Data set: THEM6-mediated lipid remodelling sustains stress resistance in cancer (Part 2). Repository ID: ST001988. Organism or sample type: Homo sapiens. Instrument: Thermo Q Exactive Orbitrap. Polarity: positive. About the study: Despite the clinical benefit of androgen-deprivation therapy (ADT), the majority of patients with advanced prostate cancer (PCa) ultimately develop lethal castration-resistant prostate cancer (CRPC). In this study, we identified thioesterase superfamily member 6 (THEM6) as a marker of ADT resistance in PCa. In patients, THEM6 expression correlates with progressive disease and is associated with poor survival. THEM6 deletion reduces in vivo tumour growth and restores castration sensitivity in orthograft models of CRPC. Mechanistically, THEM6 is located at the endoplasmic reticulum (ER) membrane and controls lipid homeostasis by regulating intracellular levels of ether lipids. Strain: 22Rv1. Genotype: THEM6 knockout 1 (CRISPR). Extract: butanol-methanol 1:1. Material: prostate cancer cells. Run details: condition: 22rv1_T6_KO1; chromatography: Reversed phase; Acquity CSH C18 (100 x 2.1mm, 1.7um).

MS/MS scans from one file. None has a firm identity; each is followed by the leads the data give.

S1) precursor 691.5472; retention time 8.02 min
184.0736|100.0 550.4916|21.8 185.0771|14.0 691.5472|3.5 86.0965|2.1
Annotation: C38H77NO7P+; most likely C38H76NO7P as [M+H]+. No structure assigned. The selected precursor is its M+1 isotope peak.

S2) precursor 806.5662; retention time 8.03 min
623.5021|100.0 146.9819|79.0 [C2H5NaO4P+] 747.4909|52.6 806.5667|37.8 [precursor] 601.5188|24.4 86.0964|21.3 [C5H12N+] 184.0741|17.7 226.9039|4.9 283.8591|4.4 142.9487|4.0
Annotation: Probably PC 36:3, C44H82NO8P, as [M+Na]+.

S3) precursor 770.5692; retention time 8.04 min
184.0736|100.0 [C5H15NO4P+] 770.5643|2.9 [precursor] 86.0964|2.5
Annotation: Ion formula probably C43H81NO8P+.

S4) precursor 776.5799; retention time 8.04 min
184.0735|100.0 [C5H15NO4P+] 591.5352|70.7 [C38H71O4+] 496.3393|13.0 [C24H51NO7P+] 776.5808|4.5 [precursor] 95.0858|3.7 83.0858|3.0 104.1075|2.7 109.1017|2.2 437.9929|2.2 67.0547|2.0
Annotation: Probably PC 34:1;O, C42H82NO9P, as [M+H]+.

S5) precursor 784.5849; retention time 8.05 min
184.0736|100.0 [C5H15NO4P+] 784.5861|2.3 [precursor] 86.0965|2.2
Annotation: Probably PC 36:3, C44H82NO8P, as [M+H]+.

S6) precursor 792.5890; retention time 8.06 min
184.0737|100.0 [C5H15NO4P+] 86.0964|2.4
Annotation: C46H83NO7P+; most likely C46H82NO7P as [M+H]+. No structure assigned. Likely class: Glycerophospholipids. This scan alone may not settle the call.

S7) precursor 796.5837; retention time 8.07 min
184.0735|100.0 [C5H15NO4P+] 796.5794|2.7 [precursor] 86.0965|2.2
Annotation: C45H83NO8P+; most likely C45H82NO8P as [M+H]+. No structure assigned. Likely class: Glycerophospholipids. This scan alone may not settle the call.

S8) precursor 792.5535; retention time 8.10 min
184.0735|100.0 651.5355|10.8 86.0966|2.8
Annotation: Ion formula probably C43H80NNaO8P+. Another ion of the same compound would help confirm this.

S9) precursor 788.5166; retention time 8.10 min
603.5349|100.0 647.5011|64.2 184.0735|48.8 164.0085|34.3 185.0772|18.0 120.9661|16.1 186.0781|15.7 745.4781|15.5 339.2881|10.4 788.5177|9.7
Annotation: No formula scored well. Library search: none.

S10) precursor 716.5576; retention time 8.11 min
575.5043|100.0 [C37H67O4+] 184.0736|36.5 [C5H15NO4P+] 237.2215|4.7 [C16H29O+] 265.2528|4.5 [C18H33O+] 135.1170|3.9 81.0700|3.8 83.0857|3.8 95.0858|3.8 97.1014|3.2 121.1015|3.1
Annotation: C40H79NO7P+; most likely C40H78NO7P as [M+H]+. No structure assigned. Likely class: Glycerophospholipids. This scan alone may not settle the call.

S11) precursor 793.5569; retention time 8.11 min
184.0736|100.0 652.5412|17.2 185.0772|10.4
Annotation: Ion formula probably C45H79NO8P+. Likely class: Glycerophospholipids. The selected precursor is its M+1 isotope peak.

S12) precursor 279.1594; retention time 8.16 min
149.0235|100.0 [C8H5O3+] 57.0703|4.0 [C4H9+]
Annotation: C16H23O4+; most likely C16H22O4 as [M+H]+. No structure assigned. Likely class: Benzene and substituted derivatives.
Chance of each structure for C16H22O4 [M+H]+: Dibutyl phthalate, CCCCOC(=O)c1ccccc1C(=O)OCCCC, p=47%; Octyl hydrogen phthalate, CCCCCCCCOC(=O)c1ccccc1C(=O)O, p=10%; Diisobutyl phthalate, CC(C)COC(=O)c1ccccc1C(=O)OCC(C)C, p=7%; Butyl isobutyl phthalate, CCCCOC(=O)c1ccccc1C(=O)OCC(C)C, p=5%; not listed, p=31%

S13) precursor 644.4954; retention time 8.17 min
133.0862|100.0 [C6H13O3+] 89.0599|96.9 [C4H9O2+] 177.1131|25.0 [C8H17O4+] 220.8872|21.0 633.0325|18.3 595.8772|18.3 557.8813|17.3 642.1742|16.9 534.4167|16.5 521.7564|16.4
Annotation: Tentatively CCCCCCCCCCCCOCCOCCOCCOCCOCCOCCOCCOCCOCCOCCO or a related isomer (C32H66O11, [M+NH4]+).
Chance of each structure for C32H66O11 [M+NH4]+: CCCCCCCCCCCCOCCOCCOCCOCCOCCOCCOCCOCCOCCOCCO, p=59%; CCCCCCOCCOCCOCCOCCOCCOCCOCCOCCOCCOCCOCCCCCC, p=5%; not listed, p=36%

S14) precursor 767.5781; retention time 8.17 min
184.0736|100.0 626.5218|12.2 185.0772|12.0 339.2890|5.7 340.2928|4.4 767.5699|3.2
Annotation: Ion formula probably C44H81NO7P+. The selected precursor is its M+1 isotope peak.

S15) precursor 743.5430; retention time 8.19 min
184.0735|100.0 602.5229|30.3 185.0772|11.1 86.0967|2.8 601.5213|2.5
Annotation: Ion formula C41H77NO8P+; adduct and structure open. The selected precursor is its M+1 isotope peak.

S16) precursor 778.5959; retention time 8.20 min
184.0736|100.0 [C5H15NO4P+] 778.5938|4.4 [precursor] 593.5406|3.8
Annotation: Probably PS O-36:0, C42H84NO9P, as [M+H]+.

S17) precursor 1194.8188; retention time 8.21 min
563.2283|100.0 731.4153|55.0 [C44H59O9+] 675.3542|52.5 [C40H51O9+] 619.2902|46.2 729.2914|45.5 [C41H45O12+] 787.4756|20.4 899.6017|19.9 [C56H83O9+] 843.5405|19.5 [C52H75O9+] 785.3542|18.7 [C45H53O12+] 219.1748|16.9 [C15H23O+]
Annotation: Ion formula probably C73H112NO12+.

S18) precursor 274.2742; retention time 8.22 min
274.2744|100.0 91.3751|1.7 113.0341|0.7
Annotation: Ion formula C16H36NO2+; adduct and structure open. This scan alone may not settle the call.

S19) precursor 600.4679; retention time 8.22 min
133.0862|100.0 [C6H13O3+] 89.0598|92.8 [C4H9O2+] 177.1131|44.3 [C8H17O4+] 415.2530|24.4 [C18H39O10+] 501.7626|14.1 256.9596|13.9 312.9797|13.1 386.8368|12.7 404.8490|12.2
Annotation: [M+NH4]+ of C30H62O10; probably Polidocanol, CCCCCCCCCCCCOCCOCCOCCOCCOCCOCCOCCOCCOCCO or a near isomer.
Chance of each structure for C30H62O10 [M+NH4]+: Polidocanol, CCCCCCCCCCCCOCCOCCOCCOCCOCCOCCOCCOCCOCCO, p=83%; not listed, p=17%

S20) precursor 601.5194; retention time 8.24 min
601.5199|100.0 [precursor] 95.0859|26.7 [C7H11+] 81.0698|16.1 [C6H9+] 434.6598|15.7 133.0867|14.2 366.0328|14.0 440.3799|14.0 362.1524|13.3 234.2396|13.0 69.0701|12.7 [C5H9+]
Annotation: Ion formula probably C39H69O4+.

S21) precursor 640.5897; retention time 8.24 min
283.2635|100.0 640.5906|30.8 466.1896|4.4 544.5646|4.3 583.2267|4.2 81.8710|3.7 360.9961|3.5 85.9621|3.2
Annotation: Ranked ion formulas (unconfirmed): C39H78NO5+ (score 0.23, explains 46%). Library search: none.

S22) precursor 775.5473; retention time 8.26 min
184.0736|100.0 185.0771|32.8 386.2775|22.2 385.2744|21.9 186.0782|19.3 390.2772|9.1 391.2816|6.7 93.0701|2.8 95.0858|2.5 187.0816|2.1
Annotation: Ion formula C45H77NO7P+; adduct and structure open. Likely class: Glycerophospholipids. The selected precursor is its M+1 isotope peak.

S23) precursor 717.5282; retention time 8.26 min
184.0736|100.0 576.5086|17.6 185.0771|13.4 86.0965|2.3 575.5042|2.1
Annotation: Ion formula C39H75NO8P+; adduct and structure open. Likely class: Glycerophospholipids. The selected precursor is its M+1 isotope peak.

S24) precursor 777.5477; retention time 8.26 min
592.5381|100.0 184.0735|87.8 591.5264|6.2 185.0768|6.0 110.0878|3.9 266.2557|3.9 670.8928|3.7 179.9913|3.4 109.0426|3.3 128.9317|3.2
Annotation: Ion formula C41H79NO10P+; adduct and structure open. The selected precursor is its M+1 isotope peak.

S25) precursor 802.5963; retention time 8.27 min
184.0736|100.0 [C5H15NO4P+] 617.5504|12.1 [C40H73O4+] 522.3542|3.4
Annotation: Ion formula probably C44H85NO9P+.

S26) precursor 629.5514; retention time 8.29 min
341.3055|100.0 [C21H41O3+] 629.5516|61.4 [precursor] 95.0857|21.7 [C7H11+] 71.0858|18.4 [C5H11+] 57.0703|17.1 [C4H9+] 81.0701|14.9 [C6H9+] 93.0701|14.7 [C7H9+] 109.1015|14.4 [C8H13+] 85.1014|14.0 [C6H13+] 107.0857|11.5 [C8H11+]
Annotation: Ion formula probably C41H73O4+.

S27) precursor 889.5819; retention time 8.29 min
629.5530|100.0 [C41H73O4+] 341.3056|96.9 [C21H41O3+] 95.0856|12.7 [C7H11+] 205.1959|6.2 [C15H25+] 81.0703|5.9 [C6H9+] 121.1014|5.7 [C9H13+] 271.2441|5.5 109.1015|5.3 [C8H13+] 71.0856|5.1 [C5H11+] 97.1009|4.8 [C7H13+]
Annotation: Tentatively the lipid PI 38:3 (C47H85O13P, [M+H]+).

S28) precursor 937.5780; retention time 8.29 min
283.0194|100.0 [C6H13NaO9P+] 677.5541|9.6 [C45H73O4+] 937.5712|8.9 [precursor] 805.7630|6.1 539.6685|5.5 133.9387|5.1 331.8437|5.1 130.0336|5.0 140.0419|4.9 351.3025|4.9
Annotation: Probably PI 40:4, C49H87O13P, as [M+Na]+.

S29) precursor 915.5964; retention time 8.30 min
655.5663|100.0 [C43H75O4+] 341.3042|9.9 [C21H41O3+] 545.6750|8.4 844.4387|7.9 88.9573|6.1
Annotation: Probably PI 40:4, C49H87O13P, as [M+H]+.

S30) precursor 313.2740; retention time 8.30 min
313.2742|100.0 [precursor] 71.0858|22.5 [C5H11+] 57.0703|16.6 [C4H9+] 85.1014|11.7 [C6H13+] 83.0857|10.6 [C6H11+] 109.1013|6.6 [C8H13+] 95.0857|4.9 [C7H11+] 239.2378|4.5 [C16H31O+ loss of C3H6O2] 69.0701|4.2 [C5H9+] 257.2465|3.8
Annotation: Probably MG 16:0, C19H38O4, as [M+H-H2O]+.

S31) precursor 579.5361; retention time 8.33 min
579.5353|100.0 [precursor] 95.0857|19.6 [C7H11+] 109.1015|18.1 [C8H13+] 81.0702|16.8 [C6H9+] 71.0857|15.2 [C5H11+] 57.0702|9.3 [C4H9+] 85.1013|7.9 [C6H13+] 239.2379|7.8 [C16H31O+] 83.0857|7.0 [C6H11+] 97.1014|6.4 [C7H13+]
Annotation: C37H71O4+; most likely C37H72O5 as [M+H-H2O]+. No structure assigned. Likely class: Glycerolipids.

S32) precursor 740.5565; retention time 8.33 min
681.4848|100.0 [C37H71NaO7P+ loss of C3H9N] 535.5114|39.9 740.5573|39.0 [precursor] 146.9820|33.3 [C2H5NaO4P+] 86.0966|29.4 [C5H12N+] 557.4888|17.0 71.0857|6.8 [C5H11+] 85.1014|6.0 [C6H13+] 57.0702|4.5 [C4H9+] 59.0494|4.3 [C3H7O+]
Annotation: Tentatively the lipid PC O-32:1 (C40H80NO7P, [M+Na]+).

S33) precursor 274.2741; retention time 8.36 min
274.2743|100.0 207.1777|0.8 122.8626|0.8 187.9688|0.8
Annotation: Ion formula probably C16H36NO2+.

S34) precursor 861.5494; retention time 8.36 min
283.0190|100.0 [C6H13NaO9P+] 579.5322|12.0 [C35H72NaO4+] 861.5408|6.9 [precursor] 184.0744|5.2 741.5429|3.8 789.5253|3.3 458.9037|2.8
Annotation: C43H83NaO13P+; most likely C43H83O13P as [M+Na]+. No structure assigned. Likely class: Glycerophospholipids.
